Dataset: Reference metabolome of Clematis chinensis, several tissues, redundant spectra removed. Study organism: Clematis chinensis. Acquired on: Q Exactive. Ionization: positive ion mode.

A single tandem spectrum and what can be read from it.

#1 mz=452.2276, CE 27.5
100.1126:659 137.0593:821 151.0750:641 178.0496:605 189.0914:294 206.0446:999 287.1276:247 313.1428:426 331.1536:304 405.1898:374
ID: Ion formula probably C23H34NO8+.
Peaks:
- 100.1126 = C6H14N+
- 137.0593 = C8H9O2+
- 151.0750 = C9H11O2+
- 178.0496 = C9H8NO3+
- 189.0914 = C12H13O2+
- 206.0446 = C10H8NO4+
- 287.1276 = C17H19O4+
- 331.1536 = C19H23O5+
- 405.1898 = C22H29O7+
